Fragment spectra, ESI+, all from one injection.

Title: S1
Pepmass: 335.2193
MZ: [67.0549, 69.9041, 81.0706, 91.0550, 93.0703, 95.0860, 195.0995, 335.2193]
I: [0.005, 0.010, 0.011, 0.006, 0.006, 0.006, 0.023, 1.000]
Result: Likely formula C18H32O4 ([M+Na]+, ion C18H32NaO4+). (p = 0.85). Energy setting: 27.5.
Possible structures for C18H32O4 [M+Na]+ (probability): 9-hydroxy-9-[(1E,3Z)-nona-1,3-dienoxy]nonanoic acid, CCCCCC=CC=COC(O)CCCCCCCC(=O)O: 0.06 | CCCCCC1OC1CC1OC1CCCCCCCC(=O)O: 0.05 | something else: 0.89
Peak formulas, by exact mass: m/z 67.0549 C5H7+ | m/z 81.0706 C6H9+ | m/z 91.0550 C7H7+ | m/z 93.0703 C7H9+ | m/z 95.0860 C7H11+ | m/z 195.0995 C9H16NaO3+ (loss of C9H16O) | m/z 335.2193 C18H32NaO4+ (precursor)

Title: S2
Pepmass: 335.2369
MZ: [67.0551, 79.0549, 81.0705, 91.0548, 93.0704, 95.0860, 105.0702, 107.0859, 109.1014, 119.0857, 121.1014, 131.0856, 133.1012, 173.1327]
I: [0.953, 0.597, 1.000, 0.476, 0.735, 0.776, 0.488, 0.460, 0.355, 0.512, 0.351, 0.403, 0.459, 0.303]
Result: Small ions: 173.1327 C13H17+, 133.1012 C10H13+, 131.0856 C10H11+, 121.1014 C9H13+, 119.0857 C9H11+, 109.1014 C8H13+, 107.0859 C8H11+, 105.0702 C8H9+, 95.0860 C7H11+, 93.0704 C7H9+, 91.0548 C7H7+, 81.0705 C6H9+, 79.0549 C6H7+. No formula scored well. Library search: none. Energy setting: 27.5.

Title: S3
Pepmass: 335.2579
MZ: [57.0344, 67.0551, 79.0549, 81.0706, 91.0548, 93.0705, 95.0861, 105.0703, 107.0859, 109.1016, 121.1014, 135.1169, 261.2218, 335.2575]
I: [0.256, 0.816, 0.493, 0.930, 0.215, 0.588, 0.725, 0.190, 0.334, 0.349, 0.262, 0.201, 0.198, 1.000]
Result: A weak lead: MG 18:3, C21H36O4, [M+H-H2O]+. (p = 0.60). Energy setting: 27.5.
Peak formulas, by exact mass: m/z 57.0344 C3H5O+ | m/z 67.0551 C5H7+ | m/z 79.0549 C6H7+ | m/z 81.0706 C6H9+ | m/z 91.0548 C7H7+ | m/z 93.0705 C7H9+ | m/z 95.0861 C7H11+ | m/z 105.0703 C8H9+ | m/z 107.0859 C8H11+ | m/z 109.1016 C8H13+ | m/z 121.1014 C9H13+ | m/z 135.1169 C10H15+ | m/z 261.2218 C18H29O+ (loss of C3H6O2) | m/z 335.2575 C21H35O3+ (precursor)

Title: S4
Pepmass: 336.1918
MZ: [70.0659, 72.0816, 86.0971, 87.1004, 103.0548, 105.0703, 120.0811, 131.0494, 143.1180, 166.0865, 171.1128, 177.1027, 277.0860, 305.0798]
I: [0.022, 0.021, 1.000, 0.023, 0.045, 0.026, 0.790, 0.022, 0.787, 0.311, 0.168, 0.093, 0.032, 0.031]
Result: [M+H]+ of C17H25N3O4; a weak lead is Gly-Leu-Phe, CC(C)CC(NC(=O)CN)C(=O)NC(Cc1ccccc1)C(=O)O or something close to it. (p = 0.51). Energy setting: 27.5.
Possible structures for C17H25N3O4 [M+H]+ (probability): Gly-Leu-Phe, CC(C)CC(NC(=O)CN)C(=O)NC(Cc1ccccc1)C(=O)O: 0.29 | Gly-Phe-Leu, CC(C)CC(NC(=O)C(Cc1ccccc1)NC(=O)CN)C(=O)O: 0.05 | Gly-Phe-Ile, CCC(C)C(NC(=O)C(Cc1ccccc1)NC(=O)CN)C(=O)O: 0.05 | Gly-Ile-Phe, CCC(C)C(NC(=O)CN)C(=O)NC(Cc1ccccc1)C(=O)O: 0.05 | something else: 0.56
Peak formulas, by exact mass: m/z 86.0971 C5H12N+ | m/z 103.0548 C8H7+ | m/z 120.0811 C8H10N+ | m/z 143.1180 C7H15N2O+ (loss of C10H11NO3) | m/z 166.0865 C9H12NO2+ (loss of C8H14N2O2) | m/z 171.1128 C8H15N2O2+ (loss of C9H11NO2) | m/z 177.1027 C10H13N2O+ (loss of C7H13NO3)

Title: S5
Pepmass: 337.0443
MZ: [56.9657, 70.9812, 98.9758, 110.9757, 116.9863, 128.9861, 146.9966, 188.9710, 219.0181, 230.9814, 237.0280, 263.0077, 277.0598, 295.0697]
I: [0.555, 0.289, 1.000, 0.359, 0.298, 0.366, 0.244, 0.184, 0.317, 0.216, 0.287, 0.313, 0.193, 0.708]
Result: Reads as calcium adduct ion (CaC10H17O10+). (p = 0.92). Energy setting: 27.5.

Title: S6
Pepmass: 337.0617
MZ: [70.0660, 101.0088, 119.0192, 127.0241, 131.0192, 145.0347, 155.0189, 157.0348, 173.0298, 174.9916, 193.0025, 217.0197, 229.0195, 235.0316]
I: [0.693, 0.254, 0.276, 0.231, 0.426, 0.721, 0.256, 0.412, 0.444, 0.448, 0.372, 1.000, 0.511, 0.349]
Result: No formula scored well. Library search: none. Energy setting: 27.5.

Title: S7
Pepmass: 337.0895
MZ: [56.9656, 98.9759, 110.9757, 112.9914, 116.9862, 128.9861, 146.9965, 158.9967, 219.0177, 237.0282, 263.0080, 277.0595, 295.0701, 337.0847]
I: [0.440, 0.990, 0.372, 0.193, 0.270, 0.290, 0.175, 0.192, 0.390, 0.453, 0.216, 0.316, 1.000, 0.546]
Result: Reads as calcium adduct ion (CaC8H22N2O8Na+). (p = 0.64). Energy setting: 27.5.

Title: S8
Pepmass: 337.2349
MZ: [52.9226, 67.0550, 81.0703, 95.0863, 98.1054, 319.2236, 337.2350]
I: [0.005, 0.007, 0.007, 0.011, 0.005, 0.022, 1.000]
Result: Ion formula probably C18H34NaO4+. Energy setting: 27.5.

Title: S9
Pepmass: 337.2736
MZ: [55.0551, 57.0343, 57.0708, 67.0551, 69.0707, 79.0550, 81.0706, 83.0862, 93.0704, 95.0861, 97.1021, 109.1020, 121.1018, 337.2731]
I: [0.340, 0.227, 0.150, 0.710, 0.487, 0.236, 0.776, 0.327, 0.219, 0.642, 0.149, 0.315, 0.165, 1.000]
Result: Probably MG 18:2, C21H38O4, as [M+H-H2O]+. (p = 0.70). Energy setting: 27.5.
Peak formulas, by exact mass: m/z 55.0551 C4H7+ | m/z 57.0343 C3H5O+ | m/z 57.0708 C4H9+ | m/z 67.0551 C5H7+ | m/z 69.0707 C5H9+ | m/z 79.0550 C6H7+ | m/z 81.0706 C6H9+ | m/z 83.0862 C6H11+ | m/z 93.0704 C7H9+ | m/z 95.0861 C7H11+ | m/z 97.1021 C7H13+ | m/z 109.1020 C8H13+ | m/z 121.1018 C9H13+ | m/z 337.2731 C21H37O3+ (precursor)

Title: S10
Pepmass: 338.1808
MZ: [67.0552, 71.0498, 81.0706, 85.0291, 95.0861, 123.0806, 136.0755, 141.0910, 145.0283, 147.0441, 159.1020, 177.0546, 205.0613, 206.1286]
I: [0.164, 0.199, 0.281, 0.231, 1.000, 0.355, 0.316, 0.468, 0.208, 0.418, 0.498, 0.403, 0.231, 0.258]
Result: Ranked ion formulas (unconfirmed): C14H28NO8+, score 0.79. Under C14H28NO8+: fragments: 177.0546 C10H9O3+, 159.1020 C8H15O3+, 147.0441 C9H7O2+, 145.0283 C9H5O2+, 141.0910 C8H13O2+, 123.0806 C8H11O+, 95.0861 C7H11+, 85.0291 C4H5O2+, 81.0706 C6H9+, 71.0498 C4H7O+, 67.0552 C5H7+. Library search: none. Energy setting: 27.5.

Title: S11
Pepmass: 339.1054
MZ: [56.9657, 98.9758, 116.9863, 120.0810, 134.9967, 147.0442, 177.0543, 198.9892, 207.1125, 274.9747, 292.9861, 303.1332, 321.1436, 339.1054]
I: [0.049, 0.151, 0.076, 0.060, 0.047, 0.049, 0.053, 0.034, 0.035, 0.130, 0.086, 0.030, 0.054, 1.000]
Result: Small ions: 120.0810 C8H10N+. No formula scored well. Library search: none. Energy setting: 27.5.

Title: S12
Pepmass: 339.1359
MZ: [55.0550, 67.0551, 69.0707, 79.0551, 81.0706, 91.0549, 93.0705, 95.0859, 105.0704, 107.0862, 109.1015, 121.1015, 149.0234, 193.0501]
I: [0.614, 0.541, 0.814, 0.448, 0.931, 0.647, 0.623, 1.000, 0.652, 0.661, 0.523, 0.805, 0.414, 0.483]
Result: Small ions: 121.1015 C9H13+, 109.1015 C8H13+, 107.0862 C8H11+, 105.0704 C8H9+, 95.0859 C7H11+, 93.0705 C7H9+, 91.0549 C7H7+, 81.0706 C6H9+. No formula scored well. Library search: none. Energy setting: 27.5.

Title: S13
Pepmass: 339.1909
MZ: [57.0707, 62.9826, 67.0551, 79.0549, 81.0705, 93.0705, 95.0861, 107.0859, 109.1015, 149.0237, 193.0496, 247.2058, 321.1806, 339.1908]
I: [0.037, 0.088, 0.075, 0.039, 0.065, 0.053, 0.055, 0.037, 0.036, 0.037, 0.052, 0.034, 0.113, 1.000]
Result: Neutral losses: H2O to 321.1806. Small ions: 109.1015 C8H13+, 107.0859 C8H11+, 95.0861 C7H11+, 93.0705 C7H9+, 81.0705 C6H9+, 79.0549 C6H7+. No formula scored well. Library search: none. Energy setting: 27.5.

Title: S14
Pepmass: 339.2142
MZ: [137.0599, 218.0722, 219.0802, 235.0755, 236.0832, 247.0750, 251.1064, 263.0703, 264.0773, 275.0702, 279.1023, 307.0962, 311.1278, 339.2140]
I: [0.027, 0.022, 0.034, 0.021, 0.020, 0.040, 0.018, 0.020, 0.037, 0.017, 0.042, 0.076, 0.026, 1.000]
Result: No formula scored well. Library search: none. Energy setting: 27.5.

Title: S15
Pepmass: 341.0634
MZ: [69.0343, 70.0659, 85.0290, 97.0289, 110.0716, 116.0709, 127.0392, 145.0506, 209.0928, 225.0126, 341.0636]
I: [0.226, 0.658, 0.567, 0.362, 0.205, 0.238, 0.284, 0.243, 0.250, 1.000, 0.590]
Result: Small ions: 127.0392 C6H7O3+, 116.0709 C5H10NO2+, 110.0716 C5H8N3+, 97.0289 C5H5O2+, 85.0290 C4H5O2+. No formula scored well. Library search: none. Energy setting: 27.5.

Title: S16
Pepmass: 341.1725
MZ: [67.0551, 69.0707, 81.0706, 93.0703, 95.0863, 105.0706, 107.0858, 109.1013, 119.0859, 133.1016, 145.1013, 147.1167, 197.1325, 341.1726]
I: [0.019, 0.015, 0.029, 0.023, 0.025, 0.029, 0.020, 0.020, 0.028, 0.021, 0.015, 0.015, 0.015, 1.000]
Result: Ion formula probably C19H26NaO4+. (p = 0.84). Energy setting: 27.5.
Peak formulas, by exact mass: m/z 67.0551 C5H7+ | m/z 69.0707 C5H9+ | m/z 81.0706 C6H9+ | m/z 93.0703 C7H9+ | m/z 95.0863 C7H11+ | m/z 105.0706 C8H9+ | m/z 107.0858 C8H11+ | m/z 109.1013 C8H13+ | m/z 119.0859 C9H11+ | m/z 133.1016 C10H13+ | m/z 145.1013 C11H13+ (loss of C8H13NaO4) | m/z 147.1167 C11H15+ (loss of C8H11NaO4) | m/z 197.1325 C15H17+ (loss of C4H9NaO4) | m/z 341.1726 C19H26NaO4+ (precursor)

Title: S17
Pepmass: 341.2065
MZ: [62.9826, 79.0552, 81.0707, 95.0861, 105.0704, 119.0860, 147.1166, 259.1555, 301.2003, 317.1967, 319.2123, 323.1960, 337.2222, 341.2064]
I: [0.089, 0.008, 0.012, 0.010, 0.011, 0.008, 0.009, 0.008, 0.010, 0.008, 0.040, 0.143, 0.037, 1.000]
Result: Neutral losses: H2O to 323.1960. Small ions: 119.0860 C9H11+, 105.0704 C8H9+, 95.0861 C7H11+. No formula scored well. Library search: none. Energy setting: 27.5.

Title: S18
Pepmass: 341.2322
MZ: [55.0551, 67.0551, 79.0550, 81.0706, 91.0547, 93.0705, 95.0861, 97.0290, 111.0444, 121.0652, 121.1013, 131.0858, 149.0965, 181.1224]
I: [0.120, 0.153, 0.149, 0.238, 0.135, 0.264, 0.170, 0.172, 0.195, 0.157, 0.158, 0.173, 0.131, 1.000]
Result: Likely formula C19H32O5 ([M+H]+, ion C19H33O5+). (p = 0.81). Energy setting: 27.5.
Peak formulas, by exact mass: m/z 55.0551 C4H7+ | m/z 67.0551 C5H7+ | m/z 79.0550 C6H7+ | m/z 81.0706 C6H9+ | m/z 91.0547 C7H7+ | m/z 93.0705 C7H9+ | m/z 95.0861 C7H11+ | m/z 97.0290 C5H5O2+ | m/z 111.0444 C6H7O2+ | m/z 121.0652 C8H9O+ | m/z 121.1013 C9H13+ | m/z 131.0858 C10H11+ | m/z 149.0965 C10H13O+ (loss of C9H20O4) | m/z 181.1224 C11H17O2+ (loss of C8H16O3)

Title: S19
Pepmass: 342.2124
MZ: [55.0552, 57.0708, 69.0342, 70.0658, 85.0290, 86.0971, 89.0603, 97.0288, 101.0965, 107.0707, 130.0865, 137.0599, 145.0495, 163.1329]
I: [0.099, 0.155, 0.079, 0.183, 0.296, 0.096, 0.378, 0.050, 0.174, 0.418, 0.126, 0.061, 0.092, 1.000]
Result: Likely CCCCOCCOCCOC1OC(CO)C(O)C(O)C1O or a close isomer (C14H28O8, [M+NH4]+). Likely class: Organooxygen compounds. (p = 0.71). Energy setting: 27.5.
Possible structures for C14H28O8 [M+NH4]+ (probability): CCCCOCCOCCOC1OC(CO)C(O)C(O)C1O: 0.71 | something else: 0.29
Peak formulas, by exact mass: m/z 55.0552 C4H7+ | m/z 57.0708 C4H9+ | m/z 69.0342 C4H5O+ | m/z 85.0290 C4H5O2+ | m/z 89.0603 C4H9O2+ | m/z 97.0288 C5H5O2+ | m/z 101.0965 C6H13O+ | m/z 107.0707 C4H11O3+ | m/z 137.0599 C8H9O2+ | m/z 145.0495 C6H9O4+ (loss of C8H23NO4) | m/z 163.1329 C8H19O3+ (loss of C6H13NO5)

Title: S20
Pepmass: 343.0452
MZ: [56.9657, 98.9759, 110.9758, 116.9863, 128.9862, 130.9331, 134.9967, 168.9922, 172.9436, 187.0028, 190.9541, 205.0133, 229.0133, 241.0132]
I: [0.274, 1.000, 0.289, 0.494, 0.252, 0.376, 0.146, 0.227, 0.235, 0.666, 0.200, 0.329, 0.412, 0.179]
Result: Reads as calcium adduct ion (CaC11H15N2O8+). (p = 0.70). Energy setting: 27.5.

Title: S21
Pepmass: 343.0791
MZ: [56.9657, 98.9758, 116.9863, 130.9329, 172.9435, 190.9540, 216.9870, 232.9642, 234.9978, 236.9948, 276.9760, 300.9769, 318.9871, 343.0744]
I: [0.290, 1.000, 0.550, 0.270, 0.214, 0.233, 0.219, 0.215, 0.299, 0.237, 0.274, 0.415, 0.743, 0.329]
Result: No formula scored well. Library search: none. Energy setting: 27.5.

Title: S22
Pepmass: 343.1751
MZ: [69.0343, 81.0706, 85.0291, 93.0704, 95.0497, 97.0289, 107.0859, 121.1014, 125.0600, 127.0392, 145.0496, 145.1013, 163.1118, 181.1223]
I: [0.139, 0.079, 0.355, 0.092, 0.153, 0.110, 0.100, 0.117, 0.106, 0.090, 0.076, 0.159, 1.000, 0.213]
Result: Likely formula C17H26O7 ([M+H]+, ion C17H27O7+). (p = 0.75). Energy setting: 27.5.
Possible structures for C17H26O7 [M+H]+ (probability): Jasmolone glucoside, CCC=CCC1=C(C)C(OC2OC(CO)C(O)C(O)C2O)CC1=O: 0.13 | something else: 0.87
Peak formulas, by exact mass: m/z 69.0343 C4H5O+ | m/z 81.0706 C6H9+ | m/z 85.0291 C4H5O2+ | m/z 93.0704 C7H9+ | m/z 95.0497 C6H7O+ | m/z 97.0289 C5H5O2+ | m/z 107.0859 C8H11+ | m/z 121.1014 C9H13+ | m/z 125.0600 C7H9O2+ | m/z 127.0392 C6H7O3+ | m/z 145.0496 C6H9O4+ (loss of C11H18O3) | m/z 145.1013 C11H13+ (loss of C6H14O7) | m/z 163.1118 C11H15O+ (loss of C6H12O6) | m/z 181.1223 C11H17O2+ (loss of C6H10O5)

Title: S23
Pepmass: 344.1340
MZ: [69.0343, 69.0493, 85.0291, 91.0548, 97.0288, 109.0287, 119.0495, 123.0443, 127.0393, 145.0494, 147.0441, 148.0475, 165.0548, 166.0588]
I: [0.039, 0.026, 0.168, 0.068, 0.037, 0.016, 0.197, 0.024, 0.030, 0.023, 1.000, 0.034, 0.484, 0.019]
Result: [M+NH4]+ of C15H18O8; a weak lead is Coumaroyl Hexoside, O=C(C=Cc1ccc(O)cc1)OC1OC(CO)C(O)C(O)C1O or something close to it. Likely class: Cinnamic acids and derivatives. (p = 0.55). Energy setting: 27.5.
Possible structures for C15H18O8 [M+NH4]+ (probability): Coumaroyl Hexoside, O=C(C=Cc1ccc(O)cc1)OC1OC(CO)C(O)C(O)C1O: 0.55 | O=C(C=Cc1ccccc1O)OC1OC(CO)C(O)C(O)C1O: 0.05 | O=C(C=Cc1ccc(O)cc1)OCC1OC(O)C(O)C(O)C1O: 0.04 | O=C(O)C=Cc1ccc(OC2OC(CO)C(O)C(O)C2O)cc1: 0.04 | something else: 0.32
Peak formulas, by exact mass: m/z 85.0291 C4H5O2+ | m/z 91.0548 C7H7+ | m/z 119.0495 C8H7O+ | m/z 147.0441 C9H7O2+ (loss of C6H15NO6) | m/z 165.0548 C9H9O3+ (loss of C6H13NO5)

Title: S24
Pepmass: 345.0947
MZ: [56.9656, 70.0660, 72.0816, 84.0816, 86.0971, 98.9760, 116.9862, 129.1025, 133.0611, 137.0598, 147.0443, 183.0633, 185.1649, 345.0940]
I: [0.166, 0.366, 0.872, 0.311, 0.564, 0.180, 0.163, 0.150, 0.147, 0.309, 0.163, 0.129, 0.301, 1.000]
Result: Small ions: 129.1025 C6H13N2O+, 86.0971 C5H12N+. No formula scored well. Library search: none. Energy setting: 27.5.

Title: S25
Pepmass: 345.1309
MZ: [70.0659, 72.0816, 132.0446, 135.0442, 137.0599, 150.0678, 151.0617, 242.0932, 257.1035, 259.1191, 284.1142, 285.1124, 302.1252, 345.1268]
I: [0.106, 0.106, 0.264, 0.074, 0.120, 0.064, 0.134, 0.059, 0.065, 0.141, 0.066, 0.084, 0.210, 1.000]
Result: Neutral losses: HNCO to 302.1252. Ranked ion formulas (unconfirmed): C15H17N6O4+, score 0.81. If right, neutral C15H16N6O4, [M+H]+. Under C15H17N6O4+: peaks explained: 302.1252 C14H16N5O3+, 284.1142 C14H14N5O2+, 259.1191 C13H15N4O2+, 257.1035 C13H13N4O2+, 242.0932 C13H12N3O2+, 151.0617 C6H7N4O+, 137.0599 C8H9O2+, 135.0442 C8H7O2+, 132.0446 C8H6NO+, 72.0816 C4H10N+, 70.0659 C4H8N+. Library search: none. Energy setting: 27.5.

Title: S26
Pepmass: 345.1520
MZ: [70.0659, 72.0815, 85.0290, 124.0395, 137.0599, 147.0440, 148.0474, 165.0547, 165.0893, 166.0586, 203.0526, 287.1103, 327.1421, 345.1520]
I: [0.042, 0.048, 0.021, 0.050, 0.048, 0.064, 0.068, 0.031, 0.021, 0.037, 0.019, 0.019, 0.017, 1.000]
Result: Neutral losses: H2O to 327.1421, C6H12O6 to 165.0893. Small ions: 124.0395 C6H6NO2+, 85.0290 C4H5O2+, 72.0815 C4H10N+. No formula scored well. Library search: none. Energy setting: 27.5.

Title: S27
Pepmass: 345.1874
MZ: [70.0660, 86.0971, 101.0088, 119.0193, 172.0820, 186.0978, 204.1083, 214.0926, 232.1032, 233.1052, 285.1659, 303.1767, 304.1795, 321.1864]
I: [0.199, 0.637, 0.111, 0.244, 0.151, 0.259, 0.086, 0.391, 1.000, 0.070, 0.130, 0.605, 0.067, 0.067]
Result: Neutral losses: C2H2O to 303.1767, C2H4O2 to 285.1659. Small ions: 86.0971 C5H12N+. No formula scored well. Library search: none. Energy setting: 27.5.

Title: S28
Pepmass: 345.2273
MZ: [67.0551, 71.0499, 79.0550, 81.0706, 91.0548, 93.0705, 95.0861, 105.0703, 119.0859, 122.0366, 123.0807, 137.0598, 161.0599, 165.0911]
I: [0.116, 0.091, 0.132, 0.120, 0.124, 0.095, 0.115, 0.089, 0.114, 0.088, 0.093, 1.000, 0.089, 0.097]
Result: Likely formula C18H32O6 ([M+H]+, ion C18H33O6+). (p = 0.86). Energy setting: 27.5.
Possible structures for C18H32O6 [M+H]+ (probability): delta14-9-PhytoF, CCC(O)C=CC(O)C1CC(O)C(CCCCCCCC(=O)O)O1: 0.08 | FA 18:2+4O, CCC(O)C1CC(O)C(C=CC(O)CCCCCCCC(=O)O)O1: 0.06 | delta14-10-PhytoF, CCC(O)C=CC1OC(C(O)CCCCCCCC(=O)O)CC1O: 0.05 | something else: 0.81
Peak formulas, by exact mass: m/z 67.0551 C5H7+ | m/z 71.0499 C4H7O+ | m/z 79.0550 C6H7+ | m/z 81.0706 C6H9+ | m/z 91.0548 C7H7+ | m/z 93.0705 C7H9+ | m/z 95.0861 C7H11+ | m/z 105.0703 C8H9+ | m/z 119.0859 C9H11+ | m/z 123.0807 C8H11O+ | m/z 137.0598 C8H9O2+ | m/z 161.0599 C10H9O2+ (loss of C8H24O4) | m/z 165.0911 C10H13O2+ (loss of C8H20O4)

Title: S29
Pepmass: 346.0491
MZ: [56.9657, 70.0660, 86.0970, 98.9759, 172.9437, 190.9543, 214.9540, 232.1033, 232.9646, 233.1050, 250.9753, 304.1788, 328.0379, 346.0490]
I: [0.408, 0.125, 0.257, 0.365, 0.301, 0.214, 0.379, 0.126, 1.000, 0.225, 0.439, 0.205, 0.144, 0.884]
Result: Likely inorganic or metal-containing ion. (p = 0.80). Energy setting: 27.5.

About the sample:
Study organism: Platycodon grandiflorus
Mass spectrometer: Q Exactive
Dataset: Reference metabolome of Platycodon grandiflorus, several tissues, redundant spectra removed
